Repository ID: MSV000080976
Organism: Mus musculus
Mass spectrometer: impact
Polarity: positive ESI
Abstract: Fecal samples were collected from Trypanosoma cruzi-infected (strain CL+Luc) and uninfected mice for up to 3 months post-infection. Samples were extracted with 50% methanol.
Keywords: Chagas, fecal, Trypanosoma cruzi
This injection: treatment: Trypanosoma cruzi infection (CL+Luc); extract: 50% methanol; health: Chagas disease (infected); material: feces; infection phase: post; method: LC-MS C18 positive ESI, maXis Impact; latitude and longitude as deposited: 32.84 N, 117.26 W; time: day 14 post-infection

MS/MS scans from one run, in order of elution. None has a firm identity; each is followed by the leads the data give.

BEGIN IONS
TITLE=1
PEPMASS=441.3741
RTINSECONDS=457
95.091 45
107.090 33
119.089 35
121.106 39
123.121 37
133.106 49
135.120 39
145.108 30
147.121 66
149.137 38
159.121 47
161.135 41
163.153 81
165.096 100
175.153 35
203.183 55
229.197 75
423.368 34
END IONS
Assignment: Best ion formula, uncertain: C30H49O2+. Some main peaks are unassigned, so the spectrum may be mixed.

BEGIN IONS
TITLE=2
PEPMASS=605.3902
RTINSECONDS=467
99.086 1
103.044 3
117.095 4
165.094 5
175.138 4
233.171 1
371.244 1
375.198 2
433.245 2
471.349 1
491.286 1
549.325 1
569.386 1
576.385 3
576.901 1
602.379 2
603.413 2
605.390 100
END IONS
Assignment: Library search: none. Formula: undetermined. Precursor loses C4H8 to 549.325.

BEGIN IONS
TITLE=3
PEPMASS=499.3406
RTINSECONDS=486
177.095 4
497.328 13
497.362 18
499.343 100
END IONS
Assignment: Likely formula C29H48O5 ([M+Na]+, ion C29H48NaO5+).

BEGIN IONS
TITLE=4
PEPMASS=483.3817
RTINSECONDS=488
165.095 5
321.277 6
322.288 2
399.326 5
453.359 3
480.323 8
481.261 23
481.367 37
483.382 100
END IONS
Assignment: Best ion formula, uncertain: C30H52NaO3+. This scan alone may not settle the call.

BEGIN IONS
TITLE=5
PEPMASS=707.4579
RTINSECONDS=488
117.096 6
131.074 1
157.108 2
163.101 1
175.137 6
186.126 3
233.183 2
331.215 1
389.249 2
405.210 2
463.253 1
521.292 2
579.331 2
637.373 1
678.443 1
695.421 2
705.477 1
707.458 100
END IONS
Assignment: Best ion formula, uncertain: C34H68NaO13+. This scan alone may not settle the call.

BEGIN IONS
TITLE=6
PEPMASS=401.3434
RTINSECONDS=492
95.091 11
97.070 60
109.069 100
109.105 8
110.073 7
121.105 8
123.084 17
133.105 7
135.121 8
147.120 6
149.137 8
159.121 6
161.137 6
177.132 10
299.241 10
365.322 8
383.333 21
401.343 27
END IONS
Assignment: Likely formula C27H44O2 ([M+H]+, ion C27H45O2+). Some main peaks are unassigned, so the spectrum may be mixed.

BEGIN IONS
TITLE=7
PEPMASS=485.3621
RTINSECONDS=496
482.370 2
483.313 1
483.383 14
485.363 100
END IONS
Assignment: The ion is C29H50NaO4+. Another ion of the same compound would help confirm this.

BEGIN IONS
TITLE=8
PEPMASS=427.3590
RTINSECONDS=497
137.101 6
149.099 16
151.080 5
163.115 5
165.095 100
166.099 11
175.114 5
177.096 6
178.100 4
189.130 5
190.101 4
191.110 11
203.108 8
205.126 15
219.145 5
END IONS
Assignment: Best ion formula, uncertain: C29H47O2+. This scan alone may not settle the call. Some main peaks are unassigned, so the spectrum may be mixed.

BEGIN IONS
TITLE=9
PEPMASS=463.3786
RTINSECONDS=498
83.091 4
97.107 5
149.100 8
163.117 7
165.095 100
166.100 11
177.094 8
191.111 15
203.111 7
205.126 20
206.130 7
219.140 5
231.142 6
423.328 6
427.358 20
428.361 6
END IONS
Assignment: Best ion formula, uncertain: C29H51O4+. Another ion of the same compound would help confirm this. Some main peaks are unassigned, so the spectrum may be mixed.

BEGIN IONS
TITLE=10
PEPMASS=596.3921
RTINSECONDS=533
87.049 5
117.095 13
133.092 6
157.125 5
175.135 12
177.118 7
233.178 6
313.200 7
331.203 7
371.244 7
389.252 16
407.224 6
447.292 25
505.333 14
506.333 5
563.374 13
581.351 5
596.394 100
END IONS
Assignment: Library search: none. Formula: undetermined. Precursor loses C3H9NO2 to 505.333.

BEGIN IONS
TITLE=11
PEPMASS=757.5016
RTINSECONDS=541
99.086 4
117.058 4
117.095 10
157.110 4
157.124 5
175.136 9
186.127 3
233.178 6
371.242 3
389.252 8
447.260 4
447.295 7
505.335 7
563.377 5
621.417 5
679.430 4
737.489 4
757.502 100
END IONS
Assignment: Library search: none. Formula: undetermined.

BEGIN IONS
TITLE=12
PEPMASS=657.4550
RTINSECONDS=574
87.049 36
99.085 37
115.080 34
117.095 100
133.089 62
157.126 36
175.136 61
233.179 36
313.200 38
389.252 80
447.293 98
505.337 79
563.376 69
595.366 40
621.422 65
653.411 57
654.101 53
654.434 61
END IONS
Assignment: Best ion formula, uncertain: C34H66NaO10+. This spectrum alone may not be enough to confirm it.

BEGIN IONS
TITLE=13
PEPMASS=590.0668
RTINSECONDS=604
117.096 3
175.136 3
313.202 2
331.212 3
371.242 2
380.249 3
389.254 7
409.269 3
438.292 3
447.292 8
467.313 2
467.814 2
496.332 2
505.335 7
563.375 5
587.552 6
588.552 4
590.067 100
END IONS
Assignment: Likely inorganic or metal-containing ion. This scan alone may not settle the call.

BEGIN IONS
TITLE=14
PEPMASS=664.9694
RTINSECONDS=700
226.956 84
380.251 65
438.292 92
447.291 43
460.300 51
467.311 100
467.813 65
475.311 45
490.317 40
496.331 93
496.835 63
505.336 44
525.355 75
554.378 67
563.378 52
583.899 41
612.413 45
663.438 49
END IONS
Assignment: Likely inorganic or metal-containing ion. This scan alone may not settle the call.

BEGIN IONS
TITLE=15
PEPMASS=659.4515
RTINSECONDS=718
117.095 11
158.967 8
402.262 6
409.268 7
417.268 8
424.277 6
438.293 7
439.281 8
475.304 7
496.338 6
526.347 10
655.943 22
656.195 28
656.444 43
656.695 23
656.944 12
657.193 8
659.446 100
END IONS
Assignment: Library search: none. Formula: undetermined.

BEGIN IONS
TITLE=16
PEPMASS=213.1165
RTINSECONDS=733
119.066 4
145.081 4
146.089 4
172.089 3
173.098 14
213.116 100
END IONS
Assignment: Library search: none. Candidate ion formulas, none certain: C11H18ClN2+ 0.08.

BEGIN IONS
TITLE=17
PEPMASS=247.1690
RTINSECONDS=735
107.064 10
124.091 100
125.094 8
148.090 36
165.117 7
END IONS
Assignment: Best ion formula, uncertain: C12H19N6+. This scan alone may not settle the call. Some main peaks are unassigned, so the spectrum may be mixed.

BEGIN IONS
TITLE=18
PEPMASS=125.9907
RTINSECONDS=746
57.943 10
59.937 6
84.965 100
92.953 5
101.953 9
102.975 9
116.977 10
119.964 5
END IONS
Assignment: Likely inorganic or metal-containing ion.

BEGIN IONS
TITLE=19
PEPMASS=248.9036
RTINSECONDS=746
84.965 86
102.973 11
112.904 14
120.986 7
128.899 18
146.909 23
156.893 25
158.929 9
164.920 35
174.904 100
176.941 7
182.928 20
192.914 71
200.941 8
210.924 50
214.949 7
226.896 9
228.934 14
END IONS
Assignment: Likely inorganic or metal-containing ion.

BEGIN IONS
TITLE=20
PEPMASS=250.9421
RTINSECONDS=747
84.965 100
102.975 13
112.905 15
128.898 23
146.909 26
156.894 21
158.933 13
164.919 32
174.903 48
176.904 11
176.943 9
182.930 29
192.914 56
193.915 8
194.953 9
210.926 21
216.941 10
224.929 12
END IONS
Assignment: Likely inorganic or metal-containing ion.

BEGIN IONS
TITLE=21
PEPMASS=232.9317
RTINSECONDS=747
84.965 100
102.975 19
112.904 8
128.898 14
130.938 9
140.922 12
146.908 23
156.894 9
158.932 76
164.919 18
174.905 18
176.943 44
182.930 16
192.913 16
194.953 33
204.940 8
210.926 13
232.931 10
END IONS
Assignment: Likely inorganic or metal-containing ion.

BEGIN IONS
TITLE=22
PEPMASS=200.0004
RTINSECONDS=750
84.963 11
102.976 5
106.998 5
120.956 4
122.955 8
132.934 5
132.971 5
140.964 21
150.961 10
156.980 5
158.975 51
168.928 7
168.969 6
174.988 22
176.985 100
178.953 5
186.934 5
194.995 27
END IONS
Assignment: Likely inorganic or metal-containing ion.

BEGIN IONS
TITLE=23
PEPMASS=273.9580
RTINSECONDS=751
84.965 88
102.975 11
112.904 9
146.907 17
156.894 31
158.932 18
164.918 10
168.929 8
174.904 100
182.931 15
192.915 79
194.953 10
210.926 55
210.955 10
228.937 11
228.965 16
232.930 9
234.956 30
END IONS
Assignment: Likely inorganic or metal-containing ion.

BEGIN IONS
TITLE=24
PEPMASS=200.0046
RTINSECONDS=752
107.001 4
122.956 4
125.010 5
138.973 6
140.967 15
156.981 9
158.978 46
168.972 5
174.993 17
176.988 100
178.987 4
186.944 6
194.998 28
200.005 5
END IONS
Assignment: Likely inorganic or metal-containing ion.
